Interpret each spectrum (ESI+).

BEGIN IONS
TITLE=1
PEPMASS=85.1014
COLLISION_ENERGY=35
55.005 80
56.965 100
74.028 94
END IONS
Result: Best ion formula, uncertain: C6H13+. Much of the strong signal is not assigned to this ion. The spectrum may be mixed. Retention 3.4 min.

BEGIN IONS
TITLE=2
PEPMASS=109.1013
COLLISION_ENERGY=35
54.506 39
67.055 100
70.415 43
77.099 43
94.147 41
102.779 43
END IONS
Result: The ion is C8H13+. This scan alone may not settle the call. Much of the strong signal is not assigned to this ion. Retention 3.4 min.

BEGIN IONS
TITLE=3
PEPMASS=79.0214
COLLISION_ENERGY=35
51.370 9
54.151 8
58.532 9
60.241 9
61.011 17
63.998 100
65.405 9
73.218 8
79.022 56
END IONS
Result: Best structure, with high confidence: Dimethyl sulfoxide, C[S+](C)[O-] (C2H6OS, [M+H]+). Retention 3.4 min.
Peak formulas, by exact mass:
- 79.022 C2H7OS+ precursor
- 61.011 C2H5S+ (H2O lost)
Possible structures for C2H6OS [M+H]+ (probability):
- Dimethyl sulfoxide, C[S+](C)[O-] 0.90
- none of these 0.10

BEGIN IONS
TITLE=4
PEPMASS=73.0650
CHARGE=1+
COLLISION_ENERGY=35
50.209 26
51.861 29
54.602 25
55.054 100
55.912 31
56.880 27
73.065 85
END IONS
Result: The ion is C4H9O+. This scan alone may not settle the call. Retention 3.5 min.

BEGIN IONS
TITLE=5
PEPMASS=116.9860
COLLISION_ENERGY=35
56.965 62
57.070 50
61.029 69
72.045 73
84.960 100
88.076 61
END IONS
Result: Likely inorganic or metal-containing ion. This scan alone may not settle the call. Retention 3.5 min.

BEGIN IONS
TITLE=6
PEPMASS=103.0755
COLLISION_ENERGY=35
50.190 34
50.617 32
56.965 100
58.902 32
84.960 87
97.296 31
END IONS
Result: The ion is C5H11O2+. This scan alone may not settle the call. Much of the strong signal is not assigned to this ion. The spectrum may be mixed. Retention 3.5 min.

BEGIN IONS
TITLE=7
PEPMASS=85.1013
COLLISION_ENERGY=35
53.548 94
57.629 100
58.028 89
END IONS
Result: Best ion formula, uncertain: C6H13+. This scan alone may not settle the call. Much of the strong signal is not assigned to this ion. The spectrum may be mixed. Retention 3.5 min.

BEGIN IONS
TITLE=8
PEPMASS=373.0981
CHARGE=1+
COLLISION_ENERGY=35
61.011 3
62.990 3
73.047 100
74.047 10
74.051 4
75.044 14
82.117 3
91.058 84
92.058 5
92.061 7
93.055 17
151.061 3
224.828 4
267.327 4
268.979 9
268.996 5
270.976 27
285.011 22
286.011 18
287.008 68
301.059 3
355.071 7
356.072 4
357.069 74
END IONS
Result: Likely siloxane background ion. Retention 3.5 min.

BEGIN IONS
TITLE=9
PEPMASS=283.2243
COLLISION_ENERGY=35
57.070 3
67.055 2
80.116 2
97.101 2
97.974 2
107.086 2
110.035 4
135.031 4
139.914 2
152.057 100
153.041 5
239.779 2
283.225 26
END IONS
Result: The ion is C15H32NaO3+. This ion alone may not settle the call. Much of the strong signal is not assigned to this ion. Retention 3.5 min.

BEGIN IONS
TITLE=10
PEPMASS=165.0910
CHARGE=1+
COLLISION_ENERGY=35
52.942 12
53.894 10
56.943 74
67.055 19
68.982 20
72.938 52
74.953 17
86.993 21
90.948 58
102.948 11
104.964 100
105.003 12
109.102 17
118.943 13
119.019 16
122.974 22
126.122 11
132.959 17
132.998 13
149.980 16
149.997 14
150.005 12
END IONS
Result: Best ion formula, uncertain: C10H13O2+. Much of the strong signal is not assigned to this ion. Retention 3.5 min.

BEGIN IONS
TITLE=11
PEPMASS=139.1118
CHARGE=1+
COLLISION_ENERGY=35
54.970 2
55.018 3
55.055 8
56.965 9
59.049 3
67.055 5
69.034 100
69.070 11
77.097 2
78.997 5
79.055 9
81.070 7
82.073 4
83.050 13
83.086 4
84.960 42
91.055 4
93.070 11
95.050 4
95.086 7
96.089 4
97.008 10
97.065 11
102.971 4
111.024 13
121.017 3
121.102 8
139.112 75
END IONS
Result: Likely formula C9H14O ([M+H]+, ion C9H15O+). Retention 3.5 min.
Peak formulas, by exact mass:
- 139.112 C9H15O+ precursor
- 121.102 C9H13+ (H2O lost)
- 97.065 C6H9O+ (C3H6 lost)
- 95.086 C7H11+ (C2H4O lost)
- 95.050 C6H7O+ (C3H8 lost)
- 93.070 C7H9+ (C2H6O lost)
- 83.050 C5H7O+ (C4H8 lost)
- 81.070 C6H9+ (C3H6O lost)
- 79.055 C6H7+ (C3H8O lost)
- 69.070 C5H9+ (C4H6O lost)
- 69.034 C4H5O+ (C5H10 lost)
- 67.055 C5H7+ (C4H8O lost)
- 55.055 C4H7+ (C5H8O lost)
Possible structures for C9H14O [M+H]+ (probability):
- Isophorone, CC1=CC(=O)CC(C)(C)C1 0.49
- 3,4,5-trimethylcyclohex-2-en-1-one, CC1=CC(=O)CC(C)C1C 0.09
- 3,5-dimethylcyclohept-2-en-1-one, CC1=CC(=O)CCC(C)C1 0.05
- 5-ethyl-3-methylcyclohex-2-en-1-one, CCC1CC(=O)C=C(C)C1 0.05
- none of these 0.32

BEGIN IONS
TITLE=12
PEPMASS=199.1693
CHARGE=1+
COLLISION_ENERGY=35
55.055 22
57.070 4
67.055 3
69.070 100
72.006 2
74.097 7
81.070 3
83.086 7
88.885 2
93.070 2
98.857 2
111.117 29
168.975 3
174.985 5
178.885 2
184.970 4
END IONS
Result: Likely formula C12H22O2 ([M+H]+, ion C12H23O2+). Retention 3.5 min.
Peak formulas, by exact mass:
- 111.117 C8H15+ (C4H8O2 lost)
- 83.086 C6H11+
- 69.070 C5H9+
- 57.070 C4H9+
- 55.055 C4H7+

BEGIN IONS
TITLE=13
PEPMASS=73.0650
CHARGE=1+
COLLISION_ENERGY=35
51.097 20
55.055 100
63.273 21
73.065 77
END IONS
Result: The ion is C4H9O+. This scan alone may not settle the call. Retention 3.5 min.
Peak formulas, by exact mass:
- 73.065 C4H9O+ precursor
- 55.055 C4H7+ (H2O lost)
Possible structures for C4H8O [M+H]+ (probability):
- 2-methylpropanal, CC(C)C=O 0.13
- Butanone, CCC(C)=O 0.07
- Butanal, CCCC=O 0.03
- none of these 0.77

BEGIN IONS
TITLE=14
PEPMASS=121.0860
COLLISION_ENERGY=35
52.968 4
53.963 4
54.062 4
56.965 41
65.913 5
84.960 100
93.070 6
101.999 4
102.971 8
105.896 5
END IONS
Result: The ion is C5H13O3+. This ion alone may not settle the call. Much of the strong signal is not assigned to this ion. The spectrum may be mixed. Retention 3.6 min.

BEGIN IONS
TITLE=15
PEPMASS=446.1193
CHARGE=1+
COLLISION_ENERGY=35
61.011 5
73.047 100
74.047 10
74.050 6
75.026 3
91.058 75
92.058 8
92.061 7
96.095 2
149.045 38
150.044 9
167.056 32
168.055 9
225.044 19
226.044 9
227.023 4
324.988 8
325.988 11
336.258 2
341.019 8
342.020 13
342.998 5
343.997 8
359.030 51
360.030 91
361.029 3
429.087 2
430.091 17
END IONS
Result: Likely siloxane background ion. Retention 3.6 min.

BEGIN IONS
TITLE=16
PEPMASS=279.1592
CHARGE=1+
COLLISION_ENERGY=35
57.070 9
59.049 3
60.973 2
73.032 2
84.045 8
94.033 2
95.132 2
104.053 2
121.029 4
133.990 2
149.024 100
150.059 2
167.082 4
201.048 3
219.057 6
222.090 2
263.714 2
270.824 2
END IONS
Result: [M+H]+ of C16H22O4; probably Dibutyl phthalate, CCCCOC(=O)c1ccccc1C(=O)OCCCC or a near isomer. This scan alone may not settle the call. Retention 3.6 min.
Peak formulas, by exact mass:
- 149.024 C8H5O3+
- 121.029 C7H5O2+
- 57.070 C4H9+
Possible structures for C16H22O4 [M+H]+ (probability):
- Dibutyl phthalate, CCCCOC(=O)c1ccccc1C(=O)OCCCC 0.74
- Diisobutyl phthalate, CC(C)COC(=O)c1ccccc1C(=O)OCC(C)C 0.05
- none of these 0.21

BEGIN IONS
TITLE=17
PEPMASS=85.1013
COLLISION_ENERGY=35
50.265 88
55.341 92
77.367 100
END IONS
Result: Best ion formula, uncertain: C6H13+. This scan alone may not settle the call. Much of the strong signal is not assigned to this ion. The spectrum may be mixed. Retention 3.6 min.

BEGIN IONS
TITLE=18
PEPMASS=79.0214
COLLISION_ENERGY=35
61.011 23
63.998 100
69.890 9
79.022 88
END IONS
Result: The ion is C2H7OS+. Retention 3.6 min.
Peak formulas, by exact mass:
- 79.022 C2H7OS+ precursor
- 61.011 C2H5S+ (H2O lost)
Possible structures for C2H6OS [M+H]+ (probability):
- Dimethyl sulfoxide, C[S+](C)[O-] 0.15
- 2-Mercaptoethanol, OCCS 0.04
- none of these 0.81

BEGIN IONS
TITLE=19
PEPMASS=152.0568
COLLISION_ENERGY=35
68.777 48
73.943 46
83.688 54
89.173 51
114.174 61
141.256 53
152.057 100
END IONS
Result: The ion is C5H6N5O+. Possibly formed in the source. Much of the strong signal is not assigned to this ion. Retention 3.6 min.

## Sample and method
Organism: Vibrio cholerae
MS platform: Thermo Fusion Orbitrap
Material: bacterial cells
Method: rp pos
Strain: N16961 background
This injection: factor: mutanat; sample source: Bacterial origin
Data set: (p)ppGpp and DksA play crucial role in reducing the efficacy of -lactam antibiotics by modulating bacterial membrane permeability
